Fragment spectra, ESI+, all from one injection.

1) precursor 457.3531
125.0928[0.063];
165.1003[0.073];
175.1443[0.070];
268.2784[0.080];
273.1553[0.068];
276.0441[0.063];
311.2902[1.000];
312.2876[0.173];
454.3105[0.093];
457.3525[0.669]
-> Best ion formula, uncertain: C26H49O6+. This scan alone may not settle the call. Some main peaks are unassigned, so the spectrum may be mixed. Observed at 8.1 min.

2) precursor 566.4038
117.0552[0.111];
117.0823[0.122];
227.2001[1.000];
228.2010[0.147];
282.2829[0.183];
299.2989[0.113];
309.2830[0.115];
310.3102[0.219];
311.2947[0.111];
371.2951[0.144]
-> Best ion formula, uncertain: C32H56NO7+. Observed at 8.6 min.
Peaks: m/z 371.2951 C25H39O2+; m/z 311.2947 C20H39O2+; m/z 310.3102 C20H40NO+; m/z 227.2001 C14H27O2+; m/z 117.0552 C5H9O3+

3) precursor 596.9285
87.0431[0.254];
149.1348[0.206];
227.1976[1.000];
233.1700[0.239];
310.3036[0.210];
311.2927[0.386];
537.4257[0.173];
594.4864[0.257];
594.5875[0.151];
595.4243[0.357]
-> Fragments with one fitting formula: 87.0431 C4H7O2+. Observed at 8.6 min.

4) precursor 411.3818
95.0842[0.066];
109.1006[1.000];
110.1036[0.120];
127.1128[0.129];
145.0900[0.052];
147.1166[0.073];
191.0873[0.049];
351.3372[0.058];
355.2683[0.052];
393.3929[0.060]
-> Best ion formula, uncertain: C26H51O3+. Likely class: Fatty Acyls. Observed at 8.4 min.
Possible structures for C26H50O3 [M+H]+ (probability): 4-(oxolan-2-yl)butan-2-yl octadecanoate, CCCCCCCCCCCCCCCCCC(=O)OC(C)CCC1CCCO1, p=19%; 6-(oxiran-2-yl)hexyl octadecanoate, CCCCCCCCCCCCCCCCCC(=O)OCCCCCCC1CO1, p=5%; other, p=76%
Peaks: m/z 147.1166 C11H15+; m/z 109.1006 C8H13+

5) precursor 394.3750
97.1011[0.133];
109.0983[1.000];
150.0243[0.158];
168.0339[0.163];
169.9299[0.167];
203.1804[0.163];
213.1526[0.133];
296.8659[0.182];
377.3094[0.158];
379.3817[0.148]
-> Best ion formula, uncertain: C26H49O2+. The selected precursor is its M+1 isotope peak. Observed at 8.4 min.

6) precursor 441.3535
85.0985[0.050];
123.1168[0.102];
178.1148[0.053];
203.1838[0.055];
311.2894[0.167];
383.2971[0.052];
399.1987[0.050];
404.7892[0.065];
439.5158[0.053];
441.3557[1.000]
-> Best ion formula, uncertain: C24H50NaO5+. This ion alone may not settle the call. Observed at 7.9 min.

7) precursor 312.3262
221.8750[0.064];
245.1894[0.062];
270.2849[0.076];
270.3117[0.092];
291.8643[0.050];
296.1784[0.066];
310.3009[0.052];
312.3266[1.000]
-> Best ion formula, uncertain: C20H42NO+. This scan alone may not settle the call. Observed at 8.3 min.

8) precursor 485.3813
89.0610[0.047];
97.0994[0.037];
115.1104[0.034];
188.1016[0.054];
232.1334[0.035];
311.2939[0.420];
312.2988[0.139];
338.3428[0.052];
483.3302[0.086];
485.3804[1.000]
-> Best ion formula, uncertain: C28H53O6+. This scan alone may not settle the call. Observed at 7.9 min.
Possible structures for C28H52O6 [M+H]+ (probability): C=C(C)C(=O)OCCOCCOCCOC(=O)CCCCCCCCCCCCCCCCC, p=15%; other, p=85%
Peaks: m/z 485.3804 C28H53O6+ precursor; m/z 311.2939 C20H39O2+

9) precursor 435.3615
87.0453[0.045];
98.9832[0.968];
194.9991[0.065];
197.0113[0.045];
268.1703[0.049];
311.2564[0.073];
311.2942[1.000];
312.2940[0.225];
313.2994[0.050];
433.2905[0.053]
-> The ion is C24H52O4P+. Likely class: Organic phosphoric acids and derivatives. Observed at 8.2 min.
Peaks: m/z 98.9832 H4O4P+

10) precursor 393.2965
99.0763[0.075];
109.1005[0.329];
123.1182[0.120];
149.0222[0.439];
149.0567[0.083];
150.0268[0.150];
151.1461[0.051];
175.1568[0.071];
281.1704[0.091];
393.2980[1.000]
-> Best ion formula, uncertain: C22H42NaO4+. This scan alone may not settle the call. Observed at 8.3 min.

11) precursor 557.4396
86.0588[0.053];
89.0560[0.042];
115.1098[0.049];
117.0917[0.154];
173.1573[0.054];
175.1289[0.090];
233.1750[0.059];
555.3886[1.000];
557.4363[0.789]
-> Best ion formula, uncertain: C30H62NaO7+. This ion alone may not settle the call. Observed at 8.5 min.

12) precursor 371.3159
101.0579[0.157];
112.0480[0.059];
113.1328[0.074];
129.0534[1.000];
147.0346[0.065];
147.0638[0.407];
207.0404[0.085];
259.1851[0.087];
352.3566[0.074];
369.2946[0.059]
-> The ion is C22H43O4+. This scan alone may not settle the call. Observed at 8.3 min.
Peaks: m/z 129.0534 C6H9O3+; m/z 113.1328 C8H17+

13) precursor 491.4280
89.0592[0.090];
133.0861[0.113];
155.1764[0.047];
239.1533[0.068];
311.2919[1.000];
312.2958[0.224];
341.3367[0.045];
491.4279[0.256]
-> Best ion formula, uncertain: C28H59O6+. This scan alone may not settle the call. Some main peaks are unassigned, so the spectrum may be mixed. Observed at 8.5 min.

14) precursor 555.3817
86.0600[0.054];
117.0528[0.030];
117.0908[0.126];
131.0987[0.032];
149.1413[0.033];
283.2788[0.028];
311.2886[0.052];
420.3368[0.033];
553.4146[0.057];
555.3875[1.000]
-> Fragments with one fitting formula: 86.0600 C4H8NO+. Observed at 8.5 min.

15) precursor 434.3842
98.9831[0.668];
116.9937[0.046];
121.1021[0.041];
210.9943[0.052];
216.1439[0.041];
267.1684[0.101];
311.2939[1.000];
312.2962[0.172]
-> C24H52NO5+; most likely C24H48O5 as [M+NH4]+. No structure assigned. Some main peaks are unassigned, so the spectrum may be mixed. Observed at 8.2 min.

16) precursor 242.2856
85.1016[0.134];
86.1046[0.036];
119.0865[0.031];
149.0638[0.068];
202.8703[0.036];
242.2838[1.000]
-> Best ion formula, uncertain: C16H36N+. This scan alone may not settle the call. Observed at 8.3 min.

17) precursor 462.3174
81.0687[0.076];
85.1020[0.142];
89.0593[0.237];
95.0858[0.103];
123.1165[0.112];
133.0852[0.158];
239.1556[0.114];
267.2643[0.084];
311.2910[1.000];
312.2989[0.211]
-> Fragments with one fitting formula: 123.1165 C9H15+, 95.0858 C7H11+, 89.0593 C4H9O2+. Often a marker: 89.0593 (polyethylene glycol unit); isomers are possible. Tentative formulas, best first: C22H44N3O7+ (score 0.11, explains 67%). Observed at 7.9 min.

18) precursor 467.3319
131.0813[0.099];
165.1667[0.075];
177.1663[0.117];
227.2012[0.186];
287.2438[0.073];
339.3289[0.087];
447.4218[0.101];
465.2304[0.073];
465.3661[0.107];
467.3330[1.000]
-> Best ion formula, uncertain: C25H48NaO6+. This ion alone may not settle the call. Observed at 8.5 min.

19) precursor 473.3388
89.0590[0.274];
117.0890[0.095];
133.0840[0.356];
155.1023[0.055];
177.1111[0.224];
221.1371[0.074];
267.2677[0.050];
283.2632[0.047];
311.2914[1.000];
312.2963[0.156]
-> Best ion formula, uncertain: C31H46NaO2+. This scan alone may not settle the call. Observed at 7.9 min.

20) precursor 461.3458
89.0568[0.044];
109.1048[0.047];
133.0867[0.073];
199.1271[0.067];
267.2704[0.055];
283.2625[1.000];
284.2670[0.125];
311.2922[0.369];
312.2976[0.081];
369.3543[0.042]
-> Best ion formula, uncertain: C25H49O7+. This scan alone may not settle the call. Observed at 8.0 min.
Possible structures for C25H48O7 [M+H]+ (probability): CCCCCCCCCCCCCCCC(=O)OCCOCCOCCOCC(=O)OC, p=9%; CCCCCCCCCCCCCCCC(=O)OCCOCCOCCOCCC(=O)O, p=7%; other, p=84%
Peaks: m/z 311.2922 C20H39O2+; m/z 283.2625 C18H35O2+

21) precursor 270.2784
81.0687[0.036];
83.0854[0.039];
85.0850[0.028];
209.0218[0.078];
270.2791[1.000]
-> Best ion formula, uncertain: C17H36NO+. Observed at 8.1 min.

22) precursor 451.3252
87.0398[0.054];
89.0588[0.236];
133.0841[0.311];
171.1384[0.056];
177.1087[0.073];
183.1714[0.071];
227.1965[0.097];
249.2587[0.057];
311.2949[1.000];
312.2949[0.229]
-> Fragments with one fitting formula: 171.1384 C10H19O2+, 89.0588 C4H9O2+. Often a marker: 89.0588 (polyethylene glycol unit); isomers are possible. Observed at 7.9 min.

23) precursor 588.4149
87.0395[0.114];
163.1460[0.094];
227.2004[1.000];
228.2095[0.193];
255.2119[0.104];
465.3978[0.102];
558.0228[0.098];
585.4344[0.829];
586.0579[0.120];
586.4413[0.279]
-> Unknown. Observed at 8.6 min.

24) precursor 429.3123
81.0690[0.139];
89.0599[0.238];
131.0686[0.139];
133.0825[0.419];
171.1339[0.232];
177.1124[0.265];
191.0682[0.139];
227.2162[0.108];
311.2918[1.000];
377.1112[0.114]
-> Best ion formula, uncertain: C26H41N2O3+. This scan alone may not settle the call. Observed at 8.0 min.

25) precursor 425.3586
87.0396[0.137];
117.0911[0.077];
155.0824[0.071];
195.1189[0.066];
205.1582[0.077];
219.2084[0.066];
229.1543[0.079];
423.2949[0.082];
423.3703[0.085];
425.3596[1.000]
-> Best ion formula, uncertain: C24H50NaO4+. This ion alone may not settle the call. Observed at 8.6 min.

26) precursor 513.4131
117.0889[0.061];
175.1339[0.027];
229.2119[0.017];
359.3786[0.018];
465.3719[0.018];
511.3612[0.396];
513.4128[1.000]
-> Best ion formula, uncertain: C28H58NaO6+. This ion alone may not settle the call. Observed at 8.5 min.

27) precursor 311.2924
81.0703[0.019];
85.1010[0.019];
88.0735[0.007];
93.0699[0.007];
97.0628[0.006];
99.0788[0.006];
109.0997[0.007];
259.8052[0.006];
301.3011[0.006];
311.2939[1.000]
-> The ion is C20H39O2+. This scan alone may not settle the call. Observed at 8.1 min.

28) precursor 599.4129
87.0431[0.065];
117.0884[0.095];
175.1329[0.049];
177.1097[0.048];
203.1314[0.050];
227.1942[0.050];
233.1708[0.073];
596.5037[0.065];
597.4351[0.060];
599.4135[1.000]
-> Best ion formula, uncertain: C33H59O9+. This scan alone may not settle the call. Observed at 8.5 min.

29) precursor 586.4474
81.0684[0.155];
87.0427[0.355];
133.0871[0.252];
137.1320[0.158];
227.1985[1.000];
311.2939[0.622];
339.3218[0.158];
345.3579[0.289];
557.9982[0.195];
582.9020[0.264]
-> Fragments with one fitting formula: 137.1320 C10H17+. Observed at 8.5 min.

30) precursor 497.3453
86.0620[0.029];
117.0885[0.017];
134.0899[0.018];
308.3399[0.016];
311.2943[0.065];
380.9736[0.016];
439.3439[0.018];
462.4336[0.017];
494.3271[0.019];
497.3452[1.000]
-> Best ion formula, uncertain: C26H50NaO7+. This ion alone may not settle the call. Observed at 8.0 min.

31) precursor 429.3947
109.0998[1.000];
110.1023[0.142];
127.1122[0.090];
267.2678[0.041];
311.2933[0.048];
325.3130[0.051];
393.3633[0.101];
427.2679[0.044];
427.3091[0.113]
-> The ion is C26H53O4+. This scan alone may not settle the call. Observed at 8.4 min.

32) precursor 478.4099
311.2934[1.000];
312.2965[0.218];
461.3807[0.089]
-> The ion is C26H56NO6+. Some main peaks are unassigned, so the spectrum may be mixed. Observed at 8.2 min.

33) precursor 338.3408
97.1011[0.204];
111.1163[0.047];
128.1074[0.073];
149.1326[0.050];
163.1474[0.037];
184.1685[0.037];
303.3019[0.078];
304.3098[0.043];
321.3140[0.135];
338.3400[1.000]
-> Likely the lipid FA 22:1 amide (C22H43NO, [M+H]+). Observed at 8.4 min.
Peaks: m/z 338.3400 C22H44NO+ precursor; m/z 321.3140 C22H41O+ (NH3 lost); m/z 184.1685 C11H22NO+; m/z 163.1474 C12H19+; m/z 149.1326 C11H17+; m/z 128.1074 C7H14NO+; m/z 111.1163 C8H15+; m/z 97.1011 C7H13+

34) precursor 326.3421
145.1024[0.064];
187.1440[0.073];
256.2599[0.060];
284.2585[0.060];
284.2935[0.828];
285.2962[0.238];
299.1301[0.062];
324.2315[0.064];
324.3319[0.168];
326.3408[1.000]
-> Best ion formula, uncertain: C21H44NO+. Observed at 8.4 min.
Peaks: m/z 326.3408 C21H44NO+ precursor; m/z 284.2935 C18H38NO+ (C3H6 lost)

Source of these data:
Organism: Homo sapiens
Acquired on: maXis impact HD
Extract: 90% ethanol-water
Material: stool (fecal swab)
Method: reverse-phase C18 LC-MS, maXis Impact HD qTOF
Project: American Gut Phase 1 - Metabolomics
Tags: human, stool, fecal, metabolome
